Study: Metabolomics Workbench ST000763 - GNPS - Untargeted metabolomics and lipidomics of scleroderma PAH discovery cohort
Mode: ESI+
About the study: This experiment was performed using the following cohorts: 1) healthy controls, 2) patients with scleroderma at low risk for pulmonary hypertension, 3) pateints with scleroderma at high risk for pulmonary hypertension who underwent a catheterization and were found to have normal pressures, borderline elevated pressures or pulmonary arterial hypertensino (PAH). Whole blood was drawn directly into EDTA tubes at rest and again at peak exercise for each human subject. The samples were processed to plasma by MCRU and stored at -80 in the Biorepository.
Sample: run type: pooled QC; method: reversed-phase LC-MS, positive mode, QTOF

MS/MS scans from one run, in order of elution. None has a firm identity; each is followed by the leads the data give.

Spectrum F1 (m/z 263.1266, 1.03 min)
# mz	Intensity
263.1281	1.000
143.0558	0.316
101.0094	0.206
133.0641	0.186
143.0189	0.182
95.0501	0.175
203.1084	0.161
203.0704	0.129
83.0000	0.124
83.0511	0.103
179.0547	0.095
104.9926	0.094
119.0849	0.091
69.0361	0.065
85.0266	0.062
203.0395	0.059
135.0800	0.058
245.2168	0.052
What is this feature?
Composition C15H19O4+; not identified further. This scan alone may not settle the call.

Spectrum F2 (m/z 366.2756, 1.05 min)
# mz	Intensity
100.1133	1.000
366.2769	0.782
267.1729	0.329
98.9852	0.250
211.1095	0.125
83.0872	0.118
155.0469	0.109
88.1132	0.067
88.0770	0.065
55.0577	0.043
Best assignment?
Best ion formula, uncertain: C18H41NO4P+.

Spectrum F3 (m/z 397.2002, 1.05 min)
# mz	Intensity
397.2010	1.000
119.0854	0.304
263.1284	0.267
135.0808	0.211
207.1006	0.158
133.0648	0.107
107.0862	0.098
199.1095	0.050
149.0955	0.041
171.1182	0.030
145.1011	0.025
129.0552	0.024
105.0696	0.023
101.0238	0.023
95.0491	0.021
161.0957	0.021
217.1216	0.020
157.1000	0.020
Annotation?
Best ion formula, uncertain: C24H29O5+.
Possible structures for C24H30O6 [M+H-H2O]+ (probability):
- Dimethyldibenzylidene sorbitol, Cc1ccc(C2OC3COC(c4ccc(C)c(C)c4)OC3C(C(O)CO)O2)cc1C, p=0.10
- Cc1cc(C)cc(C2OC3COC(c4cc(C)cc(C)c4)OC3C(C(O)CO)O2)c1, p=0.03
- something else, p=0.87
Annotated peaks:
- 397.2010 = C24H29O5+ (precursor)
- 263.1284 = C15H19O4+
- 217.1216 = C14H17O2+
- 207.1006 = C12H15O3+
- 161.0957 = C11H13O+
- 149.0955 = C10H13O+
- 145.1011 = C11H13+
- 135.0808 = C9H11O+
- 133.0648 = C9H9O+
- 129.0552 = C6H9O3+
- 119.0854 = C9H11+
- 107.0862 = C8H11+
- 105.0696 = C8H9+
- 101.0238 = C4H5O3+
- 95.0491 = C6H7O+

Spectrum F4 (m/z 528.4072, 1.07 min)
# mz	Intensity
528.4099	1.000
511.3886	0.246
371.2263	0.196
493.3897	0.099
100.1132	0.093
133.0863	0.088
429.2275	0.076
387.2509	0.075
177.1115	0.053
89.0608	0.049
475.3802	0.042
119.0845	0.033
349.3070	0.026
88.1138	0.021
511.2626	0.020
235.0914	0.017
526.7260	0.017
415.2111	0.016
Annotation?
Best ion formula, uncertain: C26H58NO9+.

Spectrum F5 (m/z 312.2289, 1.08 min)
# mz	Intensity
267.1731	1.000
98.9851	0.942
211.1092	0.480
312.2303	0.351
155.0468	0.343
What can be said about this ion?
C14H35NO4P+; most likely C14H31O4P as [M+NH4]+. No structure assigned. Likely class: Organic phosphoric acids and derivatives.
Possible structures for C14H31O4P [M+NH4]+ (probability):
- dibutyl hexyl phosphate, CCCCCCOP(=O)(OCCCC)OCCCC, p=0.11
- butyl ethyl octyl phosphate, CCCCCCCCOP(=O)(OCC)OCCCC, p=0.04
- something else, p=0.85
Annotated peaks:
- 312.2303 = C14H35NO4P+ (precursor)
- 267.1731 = C12H28O4P+
- 211.1092 = C8H20O4P+
- 155.0468 = C4H12O4P+
- 98.9851 = H4O4P+

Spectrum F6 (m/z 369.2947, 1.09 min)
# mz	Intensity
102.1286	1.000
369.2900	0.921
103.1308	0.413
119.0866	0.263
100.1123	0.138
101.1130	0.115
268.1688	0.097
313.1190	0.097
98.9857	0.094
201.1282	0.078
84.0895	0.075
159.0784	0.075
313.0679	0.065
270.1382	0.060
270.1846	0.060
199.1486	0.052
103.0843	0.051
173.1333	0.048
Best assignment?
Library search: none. No formula scored well. Small ions: 119.0866 C9H11+, 102.1286 C6H16N+, 100.1123 C6H14N+.

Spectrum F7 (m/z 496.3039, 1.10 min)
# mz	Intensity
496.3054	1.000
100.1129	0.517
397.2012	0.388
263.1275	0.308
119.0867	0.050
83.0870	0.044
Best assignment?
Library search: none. Tentative formulas, best first: C30H42NO5+ 0.60. Under C30H42NO5+: fragment formulas: 397.2012 C24H29O5+, 263.1275 C15H19O4+, 119.0867 C9H11+, 100.1129 C6H14N+.

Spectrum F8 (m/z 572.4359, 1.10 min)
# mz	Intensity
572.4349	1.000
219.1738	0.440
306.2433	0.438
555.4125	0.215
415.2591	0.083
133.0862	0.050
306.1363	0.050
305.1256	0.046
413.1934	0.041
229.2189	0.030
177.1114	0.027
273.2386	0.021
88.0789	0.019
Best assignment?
Best ion formula, uncertain: C28H62NO10+.
Annotated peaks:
- 572.4349 = C28H62NO10+ (precursor)
- 555.4125 = C28H59O10+
- 306.2433 = C19H32NO2+
- 219.1738 = C15H23O+
- 177.1114 = C8H17O4+
- 133.0862 = C6H13O3+

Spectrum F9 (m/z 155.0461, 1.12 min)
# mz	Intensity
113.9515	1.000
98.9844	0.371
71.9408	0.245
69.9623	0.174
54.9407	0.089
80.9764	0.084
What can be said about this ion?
Reads as inorganic or metal-containing ion. May be an in-source fragment.

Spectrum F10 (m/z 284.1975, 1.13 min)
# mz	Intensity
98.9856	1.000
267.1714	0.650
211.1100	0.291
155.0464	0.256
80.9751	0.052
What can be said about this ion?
Composition C12H31NO4P+; not identified further. Likely class: Organic phosphoric acids and derivatives.
Annotated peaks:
- 267.1714 = C12H28O4P+
- 211.1100 = C8H20O4P+
- 155.0464 = C4H12O4P+

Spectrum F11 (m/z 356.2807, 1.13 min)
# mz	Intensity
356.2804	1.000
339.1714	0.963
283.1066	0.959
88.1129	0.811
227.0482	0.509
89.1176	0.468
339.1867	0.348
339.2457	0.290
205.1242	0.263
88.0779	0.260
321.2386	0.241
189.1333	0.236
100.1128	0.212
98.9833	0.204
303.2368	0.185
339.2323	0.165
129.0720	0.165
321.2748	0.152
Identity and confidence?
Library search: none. No formula scored well. Small ions: 100.1128 C6H14N+, 88.1129 C5H14N+.

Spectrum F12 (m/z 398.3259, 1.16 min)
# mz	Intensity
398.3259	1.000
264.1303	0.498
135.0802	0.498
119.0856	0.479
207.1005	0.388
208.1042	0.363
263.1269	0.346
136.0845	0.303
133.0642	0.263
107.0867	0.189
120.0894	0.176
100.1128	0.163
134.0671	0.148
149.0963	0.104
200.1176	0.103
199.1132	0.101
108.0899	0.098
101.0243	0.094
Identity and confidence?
Best ion formula, uncertain: C23H44NO4+.

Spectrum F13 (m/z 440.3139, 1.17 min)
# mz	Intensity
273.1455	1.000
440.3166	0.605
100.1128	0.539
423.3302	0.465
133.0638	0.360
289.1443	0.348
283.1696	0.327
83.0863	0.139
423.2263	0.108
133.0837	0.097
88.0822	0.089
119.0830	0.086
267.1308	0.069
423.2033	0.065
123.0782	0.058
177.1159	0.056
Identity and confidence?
Best ion formula, uncertain: C28H42NO3+. This scan alone may not settle the call.

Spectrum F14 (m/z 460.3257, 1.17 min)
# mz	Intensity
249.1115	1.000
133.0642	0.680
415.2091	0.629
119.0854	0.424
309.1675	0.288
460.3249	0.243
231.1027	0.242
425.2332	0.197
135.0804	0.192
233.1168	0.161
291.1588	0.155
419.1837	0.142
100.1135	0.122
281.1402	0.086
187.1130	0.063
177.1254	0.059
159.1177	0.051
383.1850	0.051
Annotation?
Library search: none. No formula scored well. Small ions: 159.1177 C12H15+, 119.0854 C9H11+.

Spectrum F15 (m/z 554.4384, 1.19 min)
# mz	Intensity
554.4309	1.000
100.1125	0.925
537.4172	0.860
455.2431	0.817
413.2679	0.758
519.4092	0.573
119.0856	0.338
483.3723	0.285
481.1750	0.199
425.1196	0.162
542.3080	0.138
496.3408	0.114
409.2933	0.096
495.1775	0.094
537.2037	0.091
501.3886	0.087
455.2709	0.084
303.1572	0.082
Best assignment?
Best ion formula, uncertain: C32H60NO6+. This scan alone may not settle the call.
